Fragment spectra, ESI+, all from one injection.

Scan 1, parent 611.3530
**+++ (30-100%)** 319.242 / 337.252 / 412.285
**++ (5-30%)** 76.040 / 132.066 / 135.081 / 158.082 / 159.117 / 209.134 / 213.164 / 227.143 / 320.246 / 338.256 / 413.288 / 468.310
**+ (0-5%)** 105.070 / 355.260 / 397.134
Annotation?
Ranked ion formulas (unconfirmed): C31H51N2O10+ 0.10. Low-mass fragments fit 159.117 C12H15+, 132.066 C5H10NO3+, 76.040 C2H6NO2+. Elutes at 8.8 min.

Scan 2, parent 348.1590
**+++ (30-100%)** 105.071 [C8H9+] / 129.055 [C6H9O3+] / 245.133 [C19H17+ (C3H5NO3 lost)] / 273.129 [C20H17O+ (C2H5NO2 lost)] / 288.138 [C20H18NO+ (C2H4O2 lost)] / 316.134 [C21H18NO2+ (CH4O lost)] / 346.199 / 348.161 [precursor]
**++ (5-30%)** 86.097 [C5H12N+] / 101.060 [C5H9O2+] / 115.076 [C6H11O2+] / 117.055 [C5H9O3+] / 246.136 / 283.169 / 289.143 / 290.155 [C20H20NO+ (C2H2O2 lost)] / 318.149 [C21H20NO2+ (CH2O lost)] / 320.166 [C21H22NO2+ (CO lost)]
Annotation?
Tentative composition C22H22NO3+. Confidence 0.77. Elutes at 8.8 min.

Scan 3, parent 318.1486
**+++ (30-100%)** 69.035 [C4H5O+] / 101.060 [C5H9O2+] / 105.071 [C8H9+] / 318.149 [precursor]
**++ (5-30%)** 71.087 [C5H11+] / 73.066 [C4H9O+] / 97.102 [C7H13+] / 115.076 [C6H11O2+] / 143.071 / 161.096 [C11H13O+ (C10H7NO lost)] / 185.096 [C13H13O+ (C8H7NO lost)] / 188.084 [C12H12O2+•] / 245.133 [C19H17+ (C2H3NO2 lost)] / 247.148 [C19H19+ (C2HNO2 lost)] / 265.121 / 290.154 [C20H20NO+ (CO lost)] / 303.125 / 316.132
What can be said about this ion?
Tentative composition C21H20NO2+. Confidence 0.65. Elutes at 8.8 min.

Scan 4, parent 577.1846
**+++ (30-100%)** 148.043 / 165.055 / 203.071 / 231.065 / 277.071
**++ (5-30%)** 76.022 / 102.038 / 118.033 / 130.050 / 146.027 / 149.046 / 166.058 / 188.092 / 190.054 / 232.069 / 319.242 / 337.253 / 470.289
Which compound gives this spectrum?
Ranked ion formulas (unconfirmed): C27H33N2O10S+ 0.11. Low-mass fragments fit 130.050 C5H8NO3+. Elutes at 8.8 min.

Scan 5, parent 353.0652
**+++ (30-100%)** 353.066 [precursor]
**++ (5-30%)** 325.071 [C18H13O6+ (CO lost)]
**+ (0-5%)** 101.060 / 105.071 / 157.101 / 185.133 / 211.112 / 213.128 / 237.128 / 253.124 / 253.197 / 254.202 / 265.122 / 293.154 / 306.149 / 326.074 / 336.161 / 337.141
What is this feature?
Tentative composition C19H13O7+. Confidence 0.78. Elutes at 8.8 min.

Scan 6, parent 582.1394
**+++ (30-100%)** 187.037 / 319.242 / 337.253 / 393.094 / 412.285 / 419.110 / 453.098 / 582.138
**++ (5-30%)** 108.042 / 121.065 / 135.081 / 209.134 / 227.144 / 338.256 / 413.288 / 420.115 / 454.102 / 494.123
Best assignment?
Mass differences fit C5H7NO3 to 453.098. Low-mass fragments fit 121.065 C8H9O+. Elutes at 8.9 min.

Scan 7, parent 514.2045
**+++ (30-100%)** 454.184 [C23H29NNaO7+ (C2H4O2 lost)] / 514.204 [precursor]
**++ (5-30%)** 121.065 [C8H9O+] / 185.133 [C14H17+] / 227.084 / 229.081 / 263.106 / 267.136 [C16H20NaO2+] / 285.258 / 313.035 / 318.150 / 355.263 / 422.126 / 426.189 [C22H29NNaO6+ (C3H4O3 lost)] / 427.190 / 436.173 [C23H27NNaO6+ (C2H6O3 lost)] / 440.137 / 455.187
Best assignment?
C25H33NNaO9+; most likely C25H33NO9 as [M+Na]+. No structure assigned. Confidence 0.79. Elutes at 8.9 min.

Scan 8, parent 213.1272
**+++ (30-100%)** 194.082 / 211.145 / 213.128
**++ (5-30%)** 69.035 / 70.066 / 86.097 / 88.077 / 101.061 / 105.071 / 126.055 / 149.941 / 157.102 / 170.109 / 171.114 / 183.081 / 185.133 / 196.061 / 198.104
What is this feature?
Mass differences fit CO to 185.133. Low-mass fragments fit 157.102 C12H13+, 105.071 C8H9+, 69.035 C4H5O+. Elutes at 8.9 min.

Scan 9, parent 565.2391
**+++ (30-100%)** 117.055 [C5H9O3+] / 121.065 [C8H9O+] / 134.118 [C6H16NO2+] / 173.096 [C12H13O+] / 185.133 [C14H17+] / 211.112 [C15H15O+] / 213.128 [C15H17O+] / 237.128 [C17H17O+] / 239.107 [C16H15O2+] / 241.122 [C16H17O2+] / 253.123 [C17H17O2+] / 263.107 [C18H15O2+] / 265.123 [C18H17O2+] / 300.138 [C21H18NO+] / 318.149 / 336.160 [C21H22NO3+] / 346.144
**++ (5-30%)** 135.081 [C9H11O+]
Best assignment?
Tentative composition C27H37N2O11+. Another ion of the same compound would help confirm this. Confidence 0.87. Elutes at 8.9 min.

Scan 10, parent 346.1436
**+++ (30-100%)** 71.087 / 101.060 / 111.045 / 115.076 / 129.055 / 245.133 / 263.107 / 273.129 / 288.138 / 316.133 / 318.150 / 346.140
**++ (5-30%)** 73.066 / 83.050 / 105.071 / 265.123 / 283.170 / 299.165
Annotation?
Ranked ion formulas (unconfirmed): C22H20NO3+ 0.71; C14H24N3O5S+ 0.29. Under C22H20NO3+: fragment formulas: 318.150 C21H20NO2+, 316.133 C21H18NO2+, 288.138 C20H18NO+, 273.129 C20H17O+, 265.123 C18H17O2+, 263.107 C18H15O2+, 245.133 C19H17+, 129.055 C6H9O3+, 115.076 C6H11O2+, 111.045 C6H7O2+, 105.071 C8H9+, 101.060 C5H9O2+, 83.050 C5H7O+, 73.066 C4H9O+, 71.087 C5H11+. Mass differences fit CO to 318.150, CH2O to 316.133. Elutes at 8.9 min.

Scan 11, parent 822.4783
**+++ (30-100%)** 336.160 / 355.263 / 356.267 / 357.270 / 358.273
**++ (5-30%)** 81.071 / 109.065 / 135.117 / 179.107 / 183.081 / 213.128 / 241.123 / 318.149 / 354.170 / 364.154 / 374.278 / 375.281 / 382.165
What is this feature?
Low-mass fragments fit 135.117 C10H15+, 109.065 C7H9O+, 81.071 C6H9+. Elutes at 8.9 min.

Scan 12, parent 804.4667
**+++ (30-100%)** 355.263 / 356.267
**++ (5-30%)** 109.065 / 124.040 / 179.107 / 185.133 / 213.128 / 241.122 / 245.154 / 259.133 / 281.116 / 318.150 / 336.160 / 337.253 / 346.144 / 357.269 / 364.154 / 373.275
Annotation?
Low-mass fragments fit 109.065 C7H9O+. Elutes at 8.9 min.

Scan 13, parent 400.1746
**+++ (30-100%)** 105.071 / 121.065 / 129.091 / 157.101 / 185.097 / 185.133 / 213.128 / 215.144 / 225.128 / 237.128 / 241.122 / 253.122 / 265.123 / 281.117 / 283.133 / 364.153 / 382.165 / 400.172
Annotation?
Ranked ion formulas (unconfirmed): C20H27NNaO6+ 0.23. Mass differences fit H2O to 382.165. Low-mass fragments fit 157.101 C12H13+, 105.071 C8H9+. Elutes at 9.0 min.

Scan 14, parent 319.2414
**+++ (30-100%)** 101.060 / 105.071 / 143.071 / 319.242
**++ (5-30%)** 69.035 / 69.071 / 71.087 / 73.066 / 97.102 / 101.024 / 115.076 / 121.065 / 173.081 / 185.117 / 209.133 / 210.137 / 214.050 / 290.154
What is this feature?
Low-mass fragments fit 115.076 C6H11O2+, 105.071 C8H9+, 101.060 C5H9O2+, 101.024 C4H5O3+, 97.102 C7H13+, 73.066 C4H9O+, 71.087 C5H11+, 69.071 C5H9+, 69.035 C4H5O+. Elutes at 9.0 min.

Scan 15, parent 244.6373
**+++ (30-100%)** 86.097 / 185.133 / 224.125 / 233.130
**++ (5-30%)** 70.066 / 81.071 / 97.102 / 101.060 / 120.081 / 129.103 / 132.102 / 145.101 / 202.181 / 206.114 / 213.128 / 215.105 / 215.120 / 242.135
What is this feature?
No annotation. Elutes at 9.0 min.

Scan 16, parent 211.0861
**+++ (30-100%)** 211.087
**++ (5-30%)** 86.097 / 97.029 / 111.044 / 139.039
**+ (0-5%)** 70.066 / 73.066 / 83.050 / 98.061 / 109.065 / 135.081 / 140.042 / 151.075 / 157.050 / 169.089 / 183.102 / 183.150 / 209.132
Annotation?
Tentative composition C13H11N2O+. This spectrum alone may not be enough to confirm it. Elutes at 9.0 min.

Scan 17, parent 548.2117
**+++ (30-100%)** 134.118 [C6H16NO2+] / 185.133 [C14H17+] / 196.061 [C9H10NO4+] / 211.112 [C15H15O+] / 213.128 [C15H17O+] / 239.107 [C16H15O2+] / 263.107 [C18H15O2+] / 318.149 [C21H20NO2+] / 336.160 [C21H22NO3+] / 346.144 [C19H22O6+•] / 364.155 [C22H22NO4+ (C5H12O7 lost)] / 413.266 / 414.265 / 445.189 [C24H29O8+ (C3H5NO3 lost)] / 446.192 / 447.189
**++ (5-30%)** 151.039 [C8H7O3+] / 245.154 [C16H21O2+]
What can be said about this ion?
C27H34NO11+; most likely C27H33NO11 as [M+H]+. No structure assigned. Confidence 0.76. Elutes at 9.0 min.

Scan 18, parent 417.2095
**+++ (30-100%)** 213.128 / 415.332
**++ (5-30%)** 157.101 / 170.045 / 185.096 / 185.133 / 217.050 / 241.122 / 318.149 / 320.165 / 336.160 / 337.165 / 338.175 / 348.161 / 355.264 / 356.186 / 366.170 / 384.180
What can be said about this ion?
Probably not a sample metabolite as such: calcium adduct ion, CaC18H37N2O4S+. Confidence 0.58. Elutes at 9.0 min.

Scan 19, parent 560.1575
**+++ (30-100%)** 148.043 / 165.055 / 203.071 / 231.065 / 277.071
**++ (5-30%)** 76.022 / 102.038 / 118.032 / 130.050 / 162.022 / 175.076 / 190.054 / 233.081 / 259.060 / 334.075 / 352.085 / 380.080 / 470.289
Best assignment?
Ranked ion formulas (unconfirmed): C27H30NO10S+ 0.40. Low-mass fragments fit 130.050 C5H8NO3+. Elutes at 9.0 min.

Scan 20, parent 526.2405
**+++ (30-100%)** 227.084 / 267.135 [C16H20NaO2+] / 353.247 / 354.251 / 355.263 / 508.232 [C27H35NNaO7+ (H2O lost)] / 526.241 [precursor]
**++ (5-30%)** 135.081 [C9H11O+] / 139.076 [C8H11O2+] / 167.071 [C9H11O3+] / 282.095 [C11H17NNaO6+] / 335.125 [C19H20NaO4+ (C8H17NO4 lost)] / 335.237 / 336.239 / 339.267 / 356.267 / 371.258 / 436.173 [C23H27NNaO6+ (C4H10O2 lost)]
Best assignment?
C27H37NNaO8+; most likely C27H37NO8 as [M+Na]+. No structure assigned. Confidence 0.88. Elutes at 9.0 min.

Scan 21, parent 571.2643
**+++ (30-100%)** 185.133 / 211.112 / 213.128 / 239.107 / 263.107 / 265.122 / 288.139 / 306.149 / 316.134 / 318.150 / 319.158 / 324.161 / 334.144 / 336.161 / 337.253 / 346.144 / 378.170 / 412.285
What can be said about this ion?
Ranked ion formulas (unconfirmed): C30H39N2O9+ 0.09. Elutes at 9.0 min.

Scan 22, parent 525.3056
**+++ (30-100%)** 355.263 [C24H35O2+ (C4H10O7 lost)]
**++ (5-30%)** 79.055 [C6H7+] / 135.081 [C9H11O+] / 139.076 [C8H11O2+] / 167.071 [C9H11O3+] / 173.096 [C12H13O+] / 227.083 / 245.154 [C16H21O2+] / 267.136 / 337.252 / 353.247 / 356.267 / 436.173
**+ (0-5%)** 159.117 [C12H15+] / 213.164 [C16H21+] / 319.241 / 335.237 / 357.270
Annotation?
Tentative composition C28H45O9+. Confidence 0.51. Elutes at 9.1 min.

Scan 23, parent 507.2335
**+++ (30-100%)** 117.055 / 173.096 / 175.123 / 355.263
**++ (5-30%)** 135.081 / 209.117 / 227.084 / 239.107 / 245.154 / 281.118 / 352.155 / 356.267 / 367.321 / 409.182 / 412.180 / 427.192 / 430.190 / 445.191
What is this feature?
Low-mass fragments fit 117.055 C5H9O3+. Elutes at 9.1 min.

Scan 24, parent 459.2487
**+++ (30-100%)** 213.128 [C15H17O+] / 336.160 [C18H24O6+•]
**++ (5-30%)** 105.071 [C8H9+] / 170.045 [C7H8NO4+] / 185.133 [C14H17+] / 188.056 [C7H10NO5+] / 211.112 [C15H15O+] / 214.131 / 239.107 [C16H15O2+] / 288.138 [C17H20O4+•] / 293.154 [C20H21O2+ (C5H14N2O4 lost)] / 294.157 / 318.149 [C18H22O5+•] / 337.164 / 354.171 [C21H24NO4+ (C4H11NO2 lost)] / 364.154 [C22H22NO4+ (C3H13NO2 lost)] / 367.044 / 396.180 [C23H26NO5+ (C2H9NO lost)]
What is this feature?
C25H35N2O6+; most likely C25H31NO6 as [M+NH4]+. No structure assigned. Confidence 0.83. Elutes at 9.1 min.

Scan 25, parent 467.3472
**+++ (30-100%)** 414.300 [C26H40NO3+ (2 H2O + NH3 lost)] / 415.304
**++ (5-30%)** 76.040 [C2H6NO2+] / 158.081 [C7H12NO3+] / 175.148 [C13H19+] / 201.164 [C15H21+] / 215.180 [C16H23+] / 238.144 [C13H20NO3+] / 321.258 [C24H33+ (C2H14N2O5 lost)] / 337.253 [C24H33O+ (C2H14N2O4 lost)] / 339.268 [C24H35O+ (C2H12N2O4 lost)] / 340.272 / 355.263 [C24H35O2+ (C2H12N2O3 lost)] / 412.285
**+ (0-5%)** 161.133 [C12H17+] / 175.124 [C11H15N2+] / 189.164 [C14H21+] / 416.307
What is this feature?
[M+NH4]+ of C26H43NO5; probably Glycoursodeoxycholic acid, CC(CCC(=O)NCC(=O)O)C1CCC2C3C(O)CC4CC(O)CCC4(C)C3CCC12C or a near isomer. Class: Steroids and steroid derivatives. Confidence 0.81. Elutes at 9.1 min.

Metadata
Organism: Fusarium fujikuroi
Acquired on: Q Exactive
Study design: Fusarium fujikuroi was grown in high- or low-nitrogen ICI medium, with or without conditioned medium from Ralstonia solanacearum GMI1000 or its ralsolamycin-deficient ΔrmyA mutant. The study asks how the bacterial lipopeptide ralsolamycin changes fungal secondary metabolite production.
Material: culture extract
Medium: low-nitrogen ICI medium (6 mM NH4NO3)
Treatment: unconditioned medium control
Data set: Fusarium
Repository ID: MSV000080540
